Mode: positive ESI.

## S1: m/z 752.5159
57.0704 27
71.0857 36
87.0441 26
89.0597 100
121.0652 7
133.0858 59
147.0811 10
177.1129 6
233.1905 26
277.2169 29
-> [M+NH4]+ of C38H70O13, probably CC(C)(C)CC(C)(C)c1ccc(OCCOCCOCCOCCOCCOCCOCCOCCOCCOCCOCCOCCO)cc1. tR 11.9 min.
Peak formulas, by exact mass: 57.0704 C4H9+ (*C(C)(C)C) | 71.0857 C5H11+ (*CC(C)(C)C) | 87.0441 C4H7O2+ | 89.0597 C4H9O2+ (*CCOCCO) | 121.0652 C8H9O+ | 133.0858 C6H13O3+ (*CCOCCOCCO) | 147.0811 C10H11O+ | 177.1129 C8H17O4+ (*CCOCCOCCOCCO) | 233.1905 C16H25O+ (*CCOc1ccc(C(C)(C)CC(C)(C)C)cc1) | 277.2169 C18H29O2+ (*CCOCCOc1ccc(C(C)(C)CC(C)(C)C)cc1)
Possible structures for C38H70O13 [M+NH4]+ (probability): CC(C)(C)CC(C)(C)c1ccc(OCCOCCOCCOCCOCCOCCOCCOCCOCCOCCOCCOCCO)cc1, p=74% | CCCCCCCCc1ccc(OCCOCCOCCOCCOCCOCCOCCOCCOCCOCCOCCOCCO)cc1, p=4% | none of these, p=22%

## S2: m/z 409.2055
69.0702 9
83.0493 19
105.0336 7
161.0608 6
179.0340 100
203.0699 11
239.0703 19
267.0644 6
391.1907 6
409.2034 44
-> Small ions: 83.0493 C5H7O+, 69.0702 C5H9+. Formula: undetermined. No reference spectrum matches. tR 12.0 min.

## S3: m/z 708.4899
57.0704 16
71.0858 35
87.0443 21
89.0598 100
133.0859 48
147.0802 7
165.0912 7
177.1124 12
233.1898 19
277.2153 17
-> [M+NH4]+ of C36H66O12, probably Octoxynol-11, CC(C)(C)CC(C)(C)c1ccc(OCCOCCOCCOCCOCCOCCOCCOCCOCCOCCOCCO)cc1. tR 12.0 min.
Peak formulas, by exact mass: 57.0704 C4H9+ (*C(C)(C)C) | 71.0858 C5H11+ (*CC(C)(C)C) | 87.0443 C4H7O2+ | 89.0598 C4H9O2+ (*CCOCCO) | 133.0859 C6H13O3+ (*CCOCCOCCO) | 147.0802 C10H11O+ | 165.0912 C10H13O2+ | 177.1124 C8H17O4+ (*CCOCCOCCOCCO) | 233.1898 C16H25O+ (*CCOc1ccc(C(C)(C)CC(C)(C)C)cc1) | 277.2153 C18H29O2+ (*CCOCCOc1ccc(C(C)(C)CC(C)(C)C)cc1)
Possible structures for C36H66O12 [M+NH4]+ (probability): Octoxynol-11, CC(C)(C)CC(C)(C)c1ccc(OCCOCCOCCOCCOCCOCCOCCOCCOCCOCCOCCO)cc1, p=74% | CCCCCCCCc1ccc(OCCOCCOCCOCCOCCOCCOCCOCCOCCOCCOCCO)cc1, p=3% | none of these, p=23%

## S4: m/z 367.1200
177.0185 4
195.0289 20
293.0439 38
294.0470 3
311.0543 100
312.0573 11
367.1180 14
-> Tentative composition C21H19O6+. tR 12.0 min.
Peak formulas, by exact mass: 177.0185 C9H5O4+ | 195.0289 C9H7O5+ | 293.0439 C17H9O5+ (loss of C4H10O) | 311.0543 C17H11O6+ (loss of C4H8) | 367.1180 C21H19O6+ precursor

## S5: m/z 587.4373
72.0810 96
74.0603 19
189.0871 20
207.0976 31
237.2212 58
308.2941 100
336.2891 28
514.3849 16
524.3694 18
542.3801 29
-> Precursor loses C2H7N to 542.3801. Small ions: 74.0603 C3H8NO+, 72.0810 C4H10N+. Candidate ion formulas, none certain: C30H59N4O7+ (96% of fragment height). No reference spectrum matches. tR 12.0 min.

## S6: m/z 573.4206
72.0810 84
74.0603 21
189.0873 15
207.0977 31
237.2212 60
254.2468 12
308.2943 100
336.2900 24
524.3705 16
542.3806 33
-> Small ions: 74.0603 C3H8NO+, 72.0810 C4H10N+. Candidate ion formulas, none certain: C29H57N4O7+ (96% of fragment height). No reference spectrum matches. tR 12.0 min.

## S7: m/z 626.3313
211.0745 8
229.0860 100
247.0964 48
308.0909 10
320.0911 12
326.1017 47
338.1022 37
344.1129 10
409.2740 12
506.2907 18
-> Candidate ion formulas, none certain: C35H48NO9+ (98% of fragment height). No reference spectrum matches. tR 12.0 min.

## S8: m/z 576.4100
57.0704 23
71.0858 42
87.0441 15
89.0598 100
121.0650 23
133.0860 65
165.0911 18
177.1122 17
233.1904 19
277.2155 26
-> Tentatively Anapoe-X-114, CC(C)(C)CC(C)(C)c1ccc(OCCOCCOCCOCCOCCOCCOCCOCCO)cc1 (C30H54O9, [M+NH4]+). tR 12.1 min.
Peak formulas, by exact mass: 57.0704 C4H9+ | 71.0858 C5H11+ | 87.0441 C4H7O2+ | 89.0598 C4H9O2+ | 121.0650 C8H9O+ | 133.0860 C6H13O3+ | 165.0911 C10H13O2+ | 177.1122 C8H17O4+ | 233.1904 C16H25O+ | 277.2155 C18H29O2+
Possible structures for C30H54O9 [M+NH4]+ (probability): Anapoe-X-114, CC(C)(C)CC(C)(C)c1ccc(OCCOCCOCCOCCOCCOCCOCCOCCO)cc1, p=52% | CCCCCCCCc1ccc(OCCOCCOCCOCCOCCOCCOCCOCCO)cc1, p=11% | none of these, p=37%

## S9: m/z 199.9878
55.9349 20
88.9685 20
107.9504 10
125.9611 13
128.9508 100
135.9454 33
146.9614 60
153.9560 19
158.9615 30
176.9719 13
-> Reads as inorganic or metal-containing ion. tR 12.1 min.

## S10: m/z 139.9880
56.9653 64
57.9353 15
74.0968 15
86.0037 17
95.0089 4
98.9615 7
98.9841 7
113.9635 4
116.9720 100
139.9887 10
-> Reads as inorganic or metal-containing ion. tR 12.1 min.

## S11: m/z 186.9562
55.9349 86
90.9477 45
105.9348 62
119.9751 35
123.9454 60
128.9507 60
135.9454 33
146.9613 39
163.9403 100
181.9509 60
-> Reads as inorganic or metal-containing ion. tR 12.1 min.

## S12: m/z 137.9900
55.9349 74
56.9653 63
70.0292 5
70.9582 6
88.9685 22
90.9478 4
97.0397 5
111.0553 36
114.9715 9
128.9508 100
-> Reads as inorganic or metal-containing ion. tR 12.1 min.

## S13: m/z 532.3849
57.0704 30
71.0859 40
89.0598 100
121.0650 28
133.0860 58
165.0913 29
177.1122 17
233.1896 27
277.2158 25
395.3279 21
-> [M+NH4]+ of C28H50O8, probably CC(C)(C)CC(C)(C)c1ccc(OCCOCCOCCOCCOCCOCCOCCO)cc1. tR 12.1 min.
Peak formulas, by exact mass: 57.0704 C4H9+ (*C(C)(C)C) | 71.0859 C5H11+ (*CC(C)(C)C) | 121.0650 C8H9O+ | 165.0913 C10H13O2+ | 233.1896 C16H25O+ (*CCOc1ccc(C(C)(C)CC(C)(C)C)cc1) | 277.2158 C18H29O2+ (*CCOCCOc1ccc(C(C)(C)CC(C)(C)C)cc1)
Possible structures for C28H50O8 [M+NH4]+ (probability): CC(C)(C)CC(C)(C)c1ccc(OCCOCCOCCOCCOCCOCCOCCO)cc1, p=76% | none of these, p=24%

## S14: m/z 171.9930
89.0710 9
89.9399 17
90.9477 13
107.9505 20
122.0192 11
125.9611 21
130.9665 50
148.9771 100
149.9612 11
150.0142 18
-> Reads as inorganic or metal-containing ion. tR 12.1 min.

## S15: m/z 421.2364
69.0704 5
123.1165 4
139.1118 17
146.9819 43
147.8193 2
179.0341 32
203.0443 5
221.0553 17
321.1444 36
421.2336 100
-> Small ions: 139.1118 C9H15O+, 123.1165 C9H15+, 69.0704 C5H9+. Formula: undetermined. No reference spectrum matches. tR 12.1 min.

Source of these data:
Instrument: Q-Exactive plus
Material: NIH standard mixture
Dose: concentration level 1
Run type: standard
Method: MS1 resolution 17K, TOP8
Title: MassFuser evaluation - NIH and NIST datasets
